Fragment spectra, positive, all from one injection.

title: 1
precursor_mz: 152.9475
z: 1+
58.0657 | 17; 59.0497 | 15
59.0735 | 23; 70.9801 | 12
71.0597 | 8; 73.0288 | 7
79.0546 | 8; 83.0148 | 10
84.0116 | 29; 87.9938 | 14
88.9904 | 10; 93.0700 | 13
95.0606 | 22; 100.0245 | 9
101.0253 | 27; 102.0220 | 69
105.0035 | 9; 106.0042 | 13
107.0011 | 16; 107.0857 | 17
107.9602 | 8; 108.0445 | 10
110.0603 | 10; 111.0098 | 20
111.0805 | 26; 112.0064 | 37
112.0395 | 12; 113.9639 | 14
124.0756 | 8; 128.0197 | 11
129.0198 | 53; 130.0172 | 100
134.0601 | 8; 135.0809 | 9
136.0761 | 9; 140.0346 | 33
Unknown. Retention 1.7 min.

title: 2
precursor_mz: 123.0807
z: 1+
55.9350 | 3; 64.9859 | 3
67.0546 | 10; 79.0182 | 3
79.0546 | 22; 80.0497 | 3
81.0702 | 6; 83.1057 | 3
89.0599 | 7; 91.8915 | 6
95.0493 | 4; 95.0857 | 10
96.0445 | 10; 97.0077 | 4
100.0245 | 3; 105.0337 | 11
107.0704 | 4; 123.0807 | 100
Composition C8H11O+; not identified further. May be an in-source fragment. Retention 1.7 min.

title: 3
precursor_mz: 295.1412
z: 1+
90.9768 | 4; 120.0810 | 6 (C8H10N+)
131.1181 | 3; 141.0660 | 4
166.0865 | 3; 206.1177 | 8 (C12H16NO2+ (CH3N3O2 lost))
232.1085 | 4; 260.1035 | 52 (C13H14N3O3+ (H2O + NH3 lost))
261.1082 | 5; 278.1140 | 100 (C13H16N3O4+ (NH3 lost))
278.1755 | 5; 279.1177 | 15
Likely formula C13H15N3O4 ([M+NH4]+, ion C13H19N4O4+). Retention 1.7 min.

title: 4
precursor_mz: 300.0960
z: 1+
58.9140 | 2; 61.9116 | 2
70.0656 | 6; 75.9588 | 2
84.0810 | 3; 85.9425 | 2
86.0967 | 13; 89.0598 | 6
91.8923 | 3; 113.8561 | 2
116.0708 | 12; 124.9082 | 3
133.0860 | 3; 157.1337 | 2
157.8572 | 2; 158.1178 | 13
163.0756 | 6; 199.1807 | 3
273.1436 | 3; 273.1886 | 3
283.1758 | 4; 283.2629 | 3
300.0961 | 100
Composition C13H15N3NaO4+; not identified further. Another ion of the same compound would help confirm this. Retention 1.7 min.

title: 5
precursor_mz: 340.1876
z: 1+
90.9768 | 9; 105.0770 | 6
119.0606 | 31 (C7H7N2+); 121.0762 | 34 (C7H9N2+)
122.1065 | 6; 128.0908 | 6
131.1182 | 7 (C6H15N2O+); 136.0539 | 6
147.0555 | 100 (C8H7N2O+); 162.0549 | 9 (C9H8NO2+)
162.9156 | 6; 177.0548 | 8 (C10H9O3+)
237.8591 | 7; 277.7801 | 7
278.1500 | 11 (C14H20N3O3+ (C2H6O2 lost)); 322.1768 | 46 (C16H24N3O4+ (H2O lost))
323.1806 | 8; 340.1880 | 45 (C16H26N3O5+ precursor)
Likely formula C16H25N3O5 ([M+H]+, ion C16H26N3O5+). This scan alone may not settle the call. Retention 1.7 min.

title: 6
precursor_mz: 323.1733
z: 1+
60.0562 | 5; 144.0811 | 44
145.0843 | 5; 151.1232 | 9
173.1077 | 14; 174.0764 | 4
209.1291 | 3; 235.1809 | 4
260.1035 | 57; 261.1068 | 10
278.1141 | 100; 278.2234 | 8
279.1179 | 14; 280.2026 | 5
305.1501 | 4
Low-mass fragments fit 173.1077 C11H13N2+, 151.1232 C9H15N2+, 144.0811 C10H10N+. Retention 1.7 min.

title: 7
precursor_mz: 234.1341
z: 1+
72.0448 | 7 (C3H6NO+); 85.0650 | 6 (C5H9O+)
87.0443 | 4 (C4H7O2+); 88.0395 | 7 (C3H6NO2+)
90.0552 | 4; 103.0756 | 3
104.0708 | 100 (C4H10NO2+); 105.0741 | 4
116.0344 | 4; 124.0759 | 4
130.0503 | 6 (C5H8NO3+); 135.0806 | 3
153.0912 | 6 (C9H13O2+ (CH7NO3 lost)); 184.0974 | 6 (C9H14NO3+ (CH6O2 lost))
198.1126 | 4 (C10H16NO3+ (2 H2O lost)); 199.0967 | 3
202.1076 | 10 (C9H16NO4+ (CH4O lost)); 216.1237 | 11 (C10H18NO4+ (H2O lost))
217.1077 | 5 (C10H17O5+ (NH3 lost)); 234.1339 | 12 (C10H20NO5+ precursor)
[M+H]+ of C10H19NO5; best candidate, uncertain: Methyl pantothenate, COC(=O)CCNC(=O)C(O)C(C)(C)CO. Retention 1.8 min.
Ranked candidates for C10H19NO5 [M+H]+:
- Methyl pantothenate, COC(=O)CCNC(=O)C(O)C(C)(C)CO (0.64)
- none of these (0.36)

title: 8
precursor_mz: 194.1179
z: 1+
58.0657 | 18 (C3H8N+); 59.0497 | 3 (C3H7O+)
62.9477 | 2; 73.0288 | 2 (C3H5O2+)
79.1004 | 1; 83.9302 | 3
89.0600 | 5; 90.9165 | 1
105.0341 | 2 (C7H5O+ (C4H11NO lost)); 107.0495 | 3 (C7H7O+ (C4H9NO lost))
126.9724 | 3; 133.0859 | 3
135.0444 | 47 (C8H7O2+ (C3H9N lost)); 136.0478 | 6
143.1508 | 2; 149.0603 | 2 (C9H9O2+ (C2H7N lost))
149.9620 | 3; 161.8834 | 2
170.9735 | 2; 172.9774 | 4
194.1180 | 100 (C11H16NO2+ precursor)
Tentative composition C11H16NO2+. Retention 1.8 min.
Ranked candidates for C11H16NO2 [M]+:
- (3-carboxyphenyl)methyl-trimethylazanium, C[N+](C)(C)Cc1cccc(C(=O)O)c1 (0.37)
- (4-carboxyphenyl)methyl-trimethylazanium, C[N+](C)(C)Cc1ccc(C(=O)O)cc1 (0.05)
- none of these (0.58)

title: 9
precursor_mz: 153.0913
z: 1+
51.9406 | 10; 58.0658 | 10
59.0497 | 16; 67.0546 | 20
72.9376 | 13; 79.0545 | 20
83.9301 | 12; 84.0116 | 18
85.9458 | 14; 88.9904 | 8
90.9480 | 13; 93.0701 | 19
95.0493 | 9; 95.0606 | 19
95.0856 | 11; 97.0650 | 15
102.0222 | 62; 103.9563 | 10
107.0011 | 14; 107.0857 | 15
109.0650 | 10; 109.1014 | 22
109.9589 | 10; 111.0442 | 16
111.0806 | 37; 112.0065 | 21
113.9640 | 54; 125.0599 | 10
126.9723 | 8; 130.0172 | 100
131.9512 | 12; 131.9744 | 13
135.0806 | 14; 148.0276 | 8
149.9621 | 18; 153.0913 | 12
Likely formula C9H12O2 ([M+H]+, ion C9H13O2+). Much of the strong signal is not assigned to this ion. Retention 1.8 min.

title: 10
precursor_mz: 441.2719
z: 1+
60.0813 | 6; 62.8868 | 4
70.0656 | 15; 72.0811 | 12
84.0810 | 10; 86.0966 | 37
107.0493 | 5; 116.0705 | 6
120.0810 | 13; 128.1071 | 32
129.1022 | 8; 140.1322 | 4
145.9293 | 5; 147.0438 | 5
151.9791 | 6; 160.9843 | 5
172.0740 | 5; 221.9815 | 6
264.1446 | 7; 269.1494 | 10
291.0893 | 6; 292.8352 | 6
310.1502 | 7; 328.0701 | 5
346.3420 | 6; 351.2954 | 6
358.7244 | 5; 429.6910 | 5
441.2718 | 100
Low-mass fragments fit 129.1022 C6H13N2O+, 128.1071 C7H14NO+, 120.0810 C8H10N+, 116.0705 C5H10NO2+, 107.0493 C7H7O+, 86.0966 C5H12N+, 84.0810 C5H10N+, 72.0811 C4H10N+, 70.0656 C4H8N+, 60.0813 C3H10N+. Possible markers: 120.0810 (phenylalanine immonium), 86.0966 (leucine or isoleucine immonium), 84.0810 (lysine or pipecolate immonium). Candidate ion formulas, none certain: C21H37N4O6+ 0.15. Retention 1.8 min.

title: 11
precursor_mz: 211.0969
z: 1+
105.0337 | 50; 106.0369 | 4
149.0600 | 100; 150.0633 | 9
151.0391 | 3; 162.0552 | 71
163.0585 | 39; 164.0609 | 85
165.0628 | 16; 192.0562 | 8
[M+H]+ of C11H14O4; best candidate, uncertain: 2-(2-Hydroxyethoxy)ethyl benzoate, O=C(OCCOCCO)c1ccccc1. Much of the strong signal is not assigned to this ion. Retention 1.8 min.

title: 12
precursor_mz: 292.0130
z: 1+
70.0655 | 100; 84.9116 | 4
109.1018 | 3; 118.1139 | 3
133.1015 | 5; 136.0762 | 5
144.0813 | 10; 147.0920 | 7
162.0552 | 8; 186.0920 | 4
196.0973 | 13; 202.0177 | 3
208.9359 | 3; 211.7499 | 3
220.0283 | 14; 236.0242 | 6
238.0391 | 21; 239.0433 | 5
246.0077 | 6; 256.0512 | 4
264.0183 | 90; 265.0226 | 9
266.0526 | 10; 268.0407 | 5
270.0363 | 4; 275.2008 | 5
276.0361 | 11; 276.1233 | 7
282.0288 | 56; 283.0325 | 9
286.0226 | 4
Precursor loses CO to 264.0183. Low-mass fragments fit 70.0655 C4H8N+. Possible markers: 70.0655 (proline immonium). Retention 1.9 min.

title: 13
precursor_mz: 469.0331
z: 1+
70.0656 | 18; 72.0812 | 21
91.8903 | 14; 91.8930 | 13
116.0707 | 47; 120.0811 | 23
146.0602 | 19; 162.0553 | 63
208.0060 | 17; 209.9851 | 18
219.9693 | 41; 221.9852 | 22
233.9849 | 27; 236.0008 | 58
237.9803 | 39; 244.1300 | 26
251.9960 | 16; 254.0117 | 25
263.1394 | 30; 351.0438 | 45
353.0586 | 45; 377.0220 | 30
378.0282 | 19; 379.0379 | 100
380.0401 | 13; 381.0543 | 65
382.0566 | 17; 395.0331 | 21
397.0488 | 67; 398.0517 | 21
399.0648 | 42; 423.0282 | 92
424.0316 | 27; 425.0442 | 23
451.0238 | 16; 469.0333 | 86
Precursor loses H2O to 451.0238, CO2 to 425.0442, CH2O2 to 423.0282, C2H2O3 to 395.0331. Low-mass fragments fit 120.0811 C8H10N+, 116.0707 C5H10NO2+, 72.0812 C4H10N+, 70.0656 C4H8N+. Possible markers: 120.0811 (phenylalanine immonium), 70.0656 (proline immonium). Retention 1.9 min.

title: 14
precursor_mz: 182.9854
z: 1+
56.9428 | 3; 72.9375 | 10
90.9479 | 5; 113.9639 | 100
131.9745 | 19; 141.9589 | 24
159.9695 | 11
Reads as inorganic or metal-containing ion. Retention 1.9 min.

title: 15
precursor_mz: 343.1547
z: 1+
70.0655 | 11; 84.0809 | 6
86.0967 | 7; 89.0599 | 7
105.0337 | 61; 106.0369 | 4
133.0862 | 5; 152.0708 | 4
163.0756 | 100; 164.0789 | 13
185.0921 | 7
Low-mass fragments fit 89.0599 C4H9O2+, 86.0967 C5H12N+, 84.0809 C5H10N+, 70.0655 C4H8N+. Retention 2.0 min.

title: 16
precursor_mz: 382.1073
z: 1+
70.0655 | 100 (C4H8N+); 71.0690 | 3
84.0810 | 4; 188.0709 | 6 (C11H10NO2+)
205.0973 | 6 (C11H13N2O2+); 234.1242 | 16 (C12H16N3O2+)
302.1504 | 34 (C16H20N3O3+ (SO3 lost)); 303.1537 | 6
Likely formula C16H19N3O6S ([M+H]+, ion C16H20N3O6S+). Likely class: Carboxylic acids and derivatives. Retention 2.0 min.
Ranked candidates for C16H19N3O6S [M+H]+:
- O=C(O)C(Cc1cn(S(=O)(=O)O)c2ccccc12)NC(=O)C1CCCN1 (in silico) (0.13)
- none of these (0.87)

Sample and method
Species: Mus musculus
Mass spectrometer: Q Exactive
Material: feces
Method: C18 positive mode DDA Q Exactive
Study: Maternal Infant Mouse Antibiotics
